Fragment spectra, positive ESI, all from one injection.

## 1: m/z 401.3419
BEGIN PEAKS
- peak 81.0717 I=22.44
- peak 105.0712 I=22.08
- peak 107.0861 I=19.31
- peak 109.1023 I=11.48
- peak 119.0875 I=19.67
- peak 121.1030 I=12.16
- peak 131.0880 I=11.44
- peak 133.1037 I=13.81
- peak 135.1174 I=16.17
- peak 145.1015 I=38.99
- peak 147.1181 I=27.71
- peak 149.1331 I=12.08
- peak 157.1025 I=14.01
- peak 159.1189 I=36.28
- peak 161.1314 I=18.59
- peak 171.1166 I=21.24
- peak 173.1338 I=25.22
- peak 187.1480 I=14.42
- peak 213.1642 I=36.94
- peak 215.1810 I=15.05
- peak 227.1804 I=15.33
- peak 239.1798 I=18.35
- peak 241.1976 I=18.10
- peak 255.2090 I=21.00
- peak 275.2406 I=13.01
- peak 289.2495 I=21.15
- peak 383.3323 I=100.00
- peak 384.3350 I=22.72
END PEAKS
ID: [M+H-2H2O]+ of C27H48O4; probably 5beta-cholestane-3alpha,7alpha,12alpha,26-tetrol, CC(CO)CCCC(C)C1CCC2C3C(O)CC4CC(O)CCC4(C)C3CC(O)C12C or a near isomer. Class: Steroids and steroid derivatives. Confidence 0.76. Eluted at 328 s.
Possible structures for C27H48O4 [M+H-2H2O]+ (probability): 5beta-cholestane-3alpha,7alpha,12alpha,26-tetrol, CC(CO)CCCC(C)C1CCC2C3C(O)CC4CC(O)CCC4(C)C3CC(O)C12C, p=0.24 | not listed, p=0.76
Assigned peaks: 383.3323: C27H43O+ (loss of H2O) | 241.1976: C18H25+ | 227.1804: C17H23+ | 215.1810: C16H23+ | 213.1642: C16H21+ | 187.1480: C14H19+ | 173.1338: C13H17+ | 171.1166: C13H15+ | 157.1025: C12H13+ | 149.1331: C11H17+ | 147.1181: C11H15+ | 145.1015: C11H13+ | 135.1174: C10H15+ | 121.1030: C9H13+ | 109.1023: C8H13+ | 107.0861: C8H11+ | 105.0712: C8H9+

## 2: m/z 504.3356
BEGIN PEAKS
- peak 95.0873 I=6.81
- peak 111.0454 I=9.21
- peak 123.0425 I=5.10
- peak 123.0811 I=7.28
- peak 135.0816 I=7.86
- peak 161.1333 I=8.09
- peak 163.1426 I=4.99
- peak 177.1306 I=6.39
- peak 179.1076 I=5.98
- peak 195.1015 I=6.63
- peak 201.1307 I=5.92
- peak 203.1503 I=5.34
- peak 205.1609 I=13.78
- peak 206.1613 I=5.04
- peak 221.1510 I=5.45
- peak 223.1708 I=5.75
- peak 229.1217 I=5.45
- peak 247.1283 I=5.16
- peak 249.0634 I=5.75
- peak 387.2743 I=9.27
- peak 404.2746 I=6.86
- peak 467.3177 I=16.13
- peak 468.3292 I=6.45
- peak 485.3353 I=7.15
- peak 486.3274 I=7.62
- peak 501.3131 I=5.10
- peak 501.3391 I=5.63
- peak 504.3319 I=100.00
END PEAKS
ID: Ion formula probably C29H46NO6+. This scan alone may not settle the call. Confidence 0.71. Eluted at 294 s.
Assigned peaks: 504.3319: C29H46NO6+ (precursor) | 486.3274: C29H44NO5+ (loss of H2O) | 404.2746: C28H36O2+• | 387.2743: C21H39O6+ | 249.0634: C12H11NO5+• | 223.1708: C14H23O2+ | 205.1609: C14H21O+ | 195.1015: C11H15O3+ | 179.1076: C11H15O2+ | 161.1333: C12H17+ | 135.0816: C9H11O+ | 123.0811: C8H11O+ | 111.0454: C6H7O2+

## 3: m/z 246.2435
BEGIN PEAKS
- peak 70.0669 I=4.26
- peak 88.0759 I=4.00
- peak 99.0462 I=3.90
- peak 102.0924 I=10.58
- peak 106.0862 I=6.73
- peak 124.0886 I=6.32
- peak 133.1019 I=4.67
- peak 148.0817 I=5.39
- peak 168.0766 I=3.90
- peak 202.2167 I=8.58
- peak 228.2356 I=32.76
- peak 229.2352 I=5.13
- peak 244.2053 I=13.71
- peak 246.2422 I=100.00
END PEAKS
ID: The ion is C14H32NO2+. This scan alone may not settle the call. Eluted at 276 s.

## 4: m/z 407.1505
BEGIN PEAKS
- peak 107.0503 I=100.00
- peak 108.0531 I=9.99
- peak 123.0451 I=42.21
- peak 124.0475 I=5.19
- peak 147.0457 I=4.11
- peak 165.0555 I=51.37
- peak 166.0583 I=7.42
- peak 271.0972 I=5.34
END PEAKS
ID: Likely formula C24H22O6 ([M+H]+, ion C24H23O6+). Confidence 0.78. Eluted at 310 s.
Assigned peaks: 271.0972: C16H15O4+ | 165.0555: C9H9O3+ | 147.0457: C9H7O2+ | 107.0503: C7H7O+

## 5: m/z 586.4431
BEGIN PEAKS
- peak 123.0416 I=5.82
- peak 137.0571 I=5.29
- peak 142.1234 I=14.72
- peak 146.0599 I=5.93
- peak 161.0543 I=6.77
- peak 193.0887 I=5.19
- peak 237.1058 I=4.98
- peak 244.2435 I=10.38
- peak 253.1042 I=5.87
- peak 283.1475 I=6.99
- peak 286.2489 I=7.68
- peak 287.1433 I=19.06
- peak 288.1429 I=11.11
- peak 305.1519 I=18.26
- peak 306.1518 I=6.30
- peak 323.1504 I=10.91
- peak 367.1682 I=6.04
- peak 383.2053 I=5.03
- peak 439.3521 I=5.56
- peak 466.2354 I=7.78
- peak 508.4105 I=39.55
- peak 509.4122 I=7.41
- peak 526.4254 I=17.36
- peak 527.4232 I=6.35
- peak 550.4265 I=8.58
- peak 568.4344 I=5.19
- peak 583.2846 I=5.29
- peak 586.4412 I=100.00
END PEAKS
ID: Precursor loses H2O to 568.4344, 2 H2O to 550.4265, C2H4O2 to 526.4254. Eluted at 283 s.

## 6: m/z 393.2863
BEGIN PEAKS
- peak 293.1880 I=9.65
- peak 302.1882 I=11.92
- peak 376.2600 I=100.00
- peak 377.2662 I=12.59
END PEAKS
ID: Tentatively CC(C)(C)C(=O)Nc1cc(NC(=O)C(C)(C)C)cc(NC(=O)C(C)(C)C)c1 (C21H33N3O3, [M+NH4]+). Confidence 0.67. Eluted at 334 s.
Possible structures for C21H33N3O3 [M+NH4]+ (probability): CC(C)(C)C(=O)Nc1cc(NC(=O)C(C)(C)C)cc(NC(=O)C(C)(C)C)c1, p=0.67 | N-[3,5-bis(2-methylbutanoylamino)phenyl]-2-methylbutanamide, CCC(C)C(=O)Nc1cc(NC(=O)C(C)CC)cc(NC(=O)C(C)CC)c1, p=0.05 | not listed, p=0.28
Assigned peaks: 376.2600: C21H34N3O3+ (loss of NH3) | 302.1882: C19H26O3+• | 293.1880: C16H25N2O3+

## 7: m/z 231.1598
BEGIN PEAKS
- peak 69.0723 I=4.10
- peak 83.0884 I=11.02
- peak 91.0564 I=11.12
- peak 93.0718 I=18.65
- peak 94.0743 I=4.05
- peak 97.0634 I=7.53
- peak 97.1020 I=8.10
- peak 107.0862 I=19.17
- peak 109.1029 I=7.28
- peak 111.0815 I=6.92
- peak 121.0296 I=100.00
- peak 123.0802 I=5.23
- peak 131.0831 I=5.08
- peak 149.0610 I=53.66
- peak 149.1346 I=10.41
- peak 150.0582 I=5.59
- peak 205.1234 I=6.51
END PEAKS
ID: The ion is C12H23O4+. This scan alone may not settle the call. Eluted at 289 s.

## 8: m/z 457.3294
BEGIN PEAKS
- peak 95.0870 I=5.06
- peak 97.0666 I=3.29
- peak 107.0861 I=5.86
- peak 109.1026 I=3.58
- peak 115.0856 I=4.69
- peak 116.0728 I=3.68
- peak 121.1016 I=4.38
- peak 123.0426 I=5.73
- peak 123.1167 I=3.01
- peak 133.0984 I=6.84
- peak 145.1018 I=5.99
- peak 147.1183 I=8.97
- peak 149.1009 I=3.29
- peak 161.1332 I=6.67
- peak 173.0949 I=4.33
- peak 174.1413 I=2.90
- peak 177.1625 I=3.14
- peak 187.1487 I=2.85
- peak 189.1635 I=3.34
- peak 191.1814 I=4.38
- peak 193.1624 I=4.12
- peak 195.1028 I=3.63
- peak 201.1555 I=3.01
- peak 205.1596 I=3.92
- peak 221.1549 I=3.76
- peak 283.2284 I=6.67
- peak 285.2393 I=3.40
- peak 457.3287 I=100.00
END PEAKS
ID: Fragments with one fitting formula: 161.1332 C12H17+, 147.1183 C11H15+, 145.1018 C11H13+, 121.1016 C9H13+, 109.1026 C8H13+, 107.0861 C8H11+, 95.0870 C7H11+. Eluted at 352 s.

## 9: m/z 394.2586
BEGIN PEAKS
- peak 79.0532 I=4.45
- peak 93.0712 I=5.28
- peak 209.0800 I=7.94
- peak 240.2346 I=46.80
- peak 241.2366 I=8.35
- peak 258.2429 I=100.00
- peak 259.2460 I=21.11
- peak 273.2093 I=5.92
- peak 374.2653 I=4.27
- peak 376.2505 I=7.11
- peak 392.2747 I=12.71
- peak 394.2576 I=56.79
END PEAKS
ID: Ranked ion formulas (unconfirmed): C22H36NO5+ 0.90. Assuming C22H36NO5+: assigned ions: 376.2505 C22H34NO4+, 273.2093 C15H29O4+, 258.2429 C15H32NO2+, 240.2346 C15H30NO+, 93.0712 C7H9+. Eluted at 275 s.

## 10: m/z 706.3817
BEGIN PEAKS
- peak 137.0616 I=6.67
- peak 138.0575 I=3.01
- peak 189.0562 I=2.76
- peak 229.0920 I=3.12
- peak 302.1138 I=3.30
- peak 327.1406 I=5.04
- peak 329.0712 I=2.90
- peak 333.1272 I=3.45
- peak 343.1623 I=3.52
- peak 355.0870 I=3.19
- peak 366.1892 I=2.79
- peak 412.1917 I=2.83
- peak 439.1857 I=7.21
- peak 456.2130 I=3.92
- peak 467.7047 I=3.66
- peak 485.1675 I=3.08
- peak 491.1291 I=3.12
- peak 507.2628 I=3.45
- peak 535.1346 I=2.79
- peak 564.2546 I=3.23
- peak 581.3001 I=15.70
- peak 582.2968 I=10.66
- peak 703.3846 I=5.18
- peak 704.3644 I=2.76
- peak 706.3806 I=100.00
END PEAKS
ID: Ion formula probably C36H53N5NaO8+. This scan alone may not settle the call. Confidence 0.68. Eluted at 268 s.
Assigned peaks: 706.3806: C36H53N5NaO8+ (precursor) | 327.1406: C23H19O2+ | 189.0562: C11H9O3+ | 137.0616: C8H9O2+

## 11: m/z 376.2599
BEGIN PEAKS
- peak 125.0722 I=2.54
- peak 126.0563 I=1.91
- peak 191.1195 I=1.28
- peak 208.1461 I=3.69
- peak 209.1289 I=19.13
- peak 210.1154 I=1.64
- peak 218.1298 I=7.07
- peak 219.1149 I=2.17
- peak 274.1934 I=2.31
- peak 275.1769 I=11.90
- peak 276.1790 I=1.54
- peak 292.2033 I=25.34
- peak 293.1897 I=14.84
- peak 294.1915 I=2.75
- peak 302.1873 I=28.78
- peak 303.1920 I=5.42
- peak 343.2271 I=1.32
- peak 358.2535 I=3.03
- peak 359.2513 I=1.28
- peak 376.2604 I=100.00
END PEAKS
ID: [M+H]+ of C21H33N3O3, probably CC(C)(C)C(=O)Nc1cc(NC(=O)C(C)(C)C)cc(NC(=O)C(C)(C)C)c1. Confidence 0.71. Eluted at 332 s.
Possible structures for C21H33N3O3 [M+H]+ (probability): CC(C)(C)C(=O)Nc1cc(NC(=O)C(C)(C)C)cc(NC(=O)C(C)(C)C)c1, p=0.71 | not listed, p=0.29
Assigned peaks: 376.2604: C21H34N3O3+ (precursor) | 358.2535: C21H32N3O2+ (loss of H2O) | 302.1873: C17H24N3O2+ (loss of C4H10O) | 292.2033: C16H26N3O2+ from *Nc1cc(NC(=O)C(C)(C)C)cc(NC(=O)C(C)(C)C)c1 | 275.1769: C16H23N2O2+ from *c1cc(NC(=O)C(C)(C)C)cc(NC(=O)C(C)(C)C)c1 | 274.1934: C16H24N3O+ | 219.1149: C12H15N2O2+ | 218.1298: C12H16N3O+ | 209.1289: C11H17N2O2+ | 208.1461: C11H18N3O+ | 191.1195: C11H15N2O+ | 126.0563: C6H8NO2+ | 125.0722: C6H9N2O+

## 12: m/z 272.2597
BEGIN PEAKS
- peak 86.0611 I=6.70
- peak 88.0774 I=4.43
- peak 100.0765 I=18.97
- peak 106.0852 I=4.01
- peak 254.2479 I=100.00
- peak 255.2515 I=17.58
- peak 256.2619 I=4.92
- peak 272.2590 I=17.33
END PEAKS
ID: Likely formula C16H33NO2 ([M+H]+, ion C16H34NO2+). Confidence 0.79. Eluted at 323 s.
Possible structures for C16H33NO2 [M+H]+ (probability): CCCCCCCCCCCCN1CCOC(O)C1 (in silico), p=0.11 | not listed, p=0.89
Assigned peaks: 272.2590: C16H34NO2+ (precursor) | 254.2479: C16H32NO+ (loss of H2O) | 100.0765: C5H10NO+ | 86.0611: C4H8NO+

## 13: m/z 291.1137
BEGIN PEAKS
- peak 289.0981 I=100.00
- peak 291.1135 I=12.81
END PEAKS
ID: Ion formula probably C18H15N2O2+. Eluted at 280 s.

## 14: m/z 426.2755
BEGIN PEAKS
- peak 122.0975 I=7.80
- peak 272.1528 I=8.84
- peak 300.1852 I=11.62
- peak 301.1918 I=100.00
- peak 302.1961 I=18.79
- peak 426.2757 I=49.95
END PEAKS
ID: Ion formula probably C25H36N3O3+. Confidence 0.69. Eluted at 267 s.
Assigned peaks: 426.2757: C25H36N3O3+ (precursor) | 301.1918: C18H25N2O2+ | 300.1852: C18H24N2O2+• | 122.0975: C8H12N+

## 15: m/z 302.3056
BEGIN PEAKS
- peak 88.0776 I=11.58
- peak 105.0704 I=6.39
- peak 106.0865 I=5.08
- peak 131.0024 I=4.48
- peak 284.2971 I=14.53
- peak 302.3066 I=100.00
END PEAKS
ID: Likely formula C18H39NO2 ([M+H]+, ion C18H40NO2+). Eluted at 355 s.

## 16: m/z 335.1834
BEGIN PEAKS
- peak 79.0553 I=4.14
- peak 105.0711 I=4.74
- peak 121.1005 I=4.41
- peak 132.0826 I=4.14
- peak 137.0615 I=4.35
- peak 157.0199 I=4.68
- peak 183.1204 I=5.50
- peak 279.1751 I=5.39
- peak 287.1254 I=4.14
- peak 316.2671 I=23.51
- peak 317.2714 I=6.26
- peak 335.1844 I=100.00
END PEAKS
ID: Ion formula probably C17H28NaO5+. This scan alone may not settle the call. Eluted at 317 s.

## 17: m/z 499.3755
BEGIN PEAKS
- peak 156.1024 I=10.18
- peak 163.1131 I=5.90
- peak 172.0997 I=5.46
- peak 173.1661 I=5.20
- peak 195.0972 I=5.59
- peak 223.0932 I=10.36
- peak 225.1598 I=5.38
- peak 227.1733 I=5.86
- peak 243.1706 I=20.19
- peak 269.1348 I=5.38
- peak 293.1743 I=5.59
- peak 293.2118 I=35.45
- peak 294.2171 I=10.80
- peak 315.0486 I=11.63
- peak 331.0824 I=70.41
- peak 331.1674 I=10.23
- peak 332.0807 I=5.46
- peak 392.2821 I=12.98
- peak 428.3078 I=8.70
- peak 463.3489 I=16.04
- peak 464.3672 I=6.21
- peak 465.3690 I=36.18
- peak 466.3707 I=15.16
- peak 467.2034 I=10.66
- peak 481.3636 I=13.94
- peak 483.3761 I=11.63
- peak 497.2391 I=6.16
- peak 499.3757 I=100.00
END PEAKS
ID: The ion is C27H51N2O6+. This scan alone may not settle the call. Eluted at 273 s.

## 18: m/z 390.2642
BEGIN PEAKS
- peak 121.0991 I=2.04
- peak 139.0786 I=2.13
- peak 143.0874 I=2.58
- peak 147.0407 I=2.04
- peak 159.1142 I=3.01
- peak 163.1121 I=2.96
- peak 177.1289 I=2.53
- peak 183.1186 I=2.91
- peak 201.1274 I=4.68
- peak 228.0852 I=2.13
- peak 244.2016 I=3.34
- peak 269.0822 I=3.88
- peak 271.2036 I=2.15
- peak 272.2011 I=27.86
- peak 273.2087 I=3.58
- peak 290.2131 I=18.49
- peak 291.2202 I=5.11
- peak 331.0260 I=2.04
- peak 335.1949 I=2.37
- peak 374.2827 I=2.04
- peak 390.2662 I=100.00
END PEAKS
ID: Ion formula probably C23H36NO4+. Confidence 0.74. Eluted at 270 s.
Assigned peaks: 390.2662: C23H36NO4+ (precursor) | 291.2202: C18H29NO2+• | 290.2131: C18H28NO2+ | 273.2087: C15H29O4+ | 272.2011: C18H26NO+ | 201.1274: C14H17O+ | 183.1186: C14H15+ | 177.1289: C12H17O+ | 163.1121: C11H15O+ | 143.0874: C11H11+

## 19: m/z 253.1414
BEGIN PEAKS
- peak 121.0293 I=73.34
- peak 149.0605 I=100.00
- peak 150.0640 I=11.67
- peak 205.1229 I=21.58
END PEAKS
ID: The ion is C12H22NaO4+. This ion alone may not settle the call. Eluted at 289 s.

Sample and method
Organism: Ceratotherium simum simum
Instrument: maXis
Study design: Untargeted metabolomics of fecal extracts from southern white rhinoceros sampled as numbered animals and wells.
Sample: method: C18 RP-UHPLC, positive mode, Bruker maXis Impact; material: feces; extract: methanol
Study: SD Zoo - TheWilds - Maxis
Repository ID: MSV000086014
